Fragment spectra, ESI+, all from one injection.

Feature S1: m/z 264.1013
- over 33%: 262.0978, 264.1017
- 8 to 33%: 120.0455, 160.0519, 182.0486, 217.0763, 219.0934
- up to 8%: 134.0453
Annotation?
Likely calcium adduct ion: CaC13H20O3+. Observed at 275 s.

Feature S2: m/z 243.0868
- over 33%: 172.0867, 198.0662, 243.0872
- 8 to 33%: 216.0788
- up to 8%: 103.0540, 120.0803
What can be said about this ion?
Tentatively lumichrome, Cc1cc2nc3[nH]c(=O)[nH]c(=O)c3nc2cc1C or a related isomer (C12H10N4O2, [M+H]+). Observed at 320 s.
Ranked candidates for C12H10N4O2 [M+H]+: 0.44 lumichrome, Cc1cc2nc3[nH]c(=O)[nH]c(=O)c3nc2cc1C; 0.07 6,9-dimethyl-1H-benzo[g]pteridine-2,4-dione, Cc1ccc(C)c2nc3c(=O)[nH]c(=O)[nH]c3nc12; 0.07 6,7-dimethyl-1H-benzo[g]pteridine-2,4-dione, Cc1ccc2nc3[nH]c(=O)[nH]c(=O)c3nc2c1C; 0.04 7,9-dimethyl-1H-benzo[g]pteridine-2,4-dione, Cc1cc(C)c2nc3[nH]c(=O)[nH]c(=O)c3nc2c1; 0.38 not listed
Peaks: m/z 103.0540 C8H7+; m/z 172.0867 C10H10N3+ (C2HNO2 lost); m/z 198.0662 C11H8N3O+ (CH3NO lost); m/z 243.0872 C12H11N4O2+ (precursor)

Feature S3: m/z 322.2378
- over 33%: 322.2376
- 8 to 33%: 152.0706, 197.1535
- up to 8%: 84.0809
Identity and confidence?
Ion formula probably C19H32NO3+. Observed at 554 s.
Peaks: m/z 84.0809 C5H10N+; m/z 152.0706 C8H10NO2+; m/z 197.1535 C12H21O2+; m/z 322.2376 C19H32NO3+ (precursor)

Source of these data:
Organism or sample type: Burkholderia multivorans
Acquired on: impact II
This injection: treatment: untreated control; strain: ATCC17616; medium: LB; time: 48 h; extract: ethyl acetate
Data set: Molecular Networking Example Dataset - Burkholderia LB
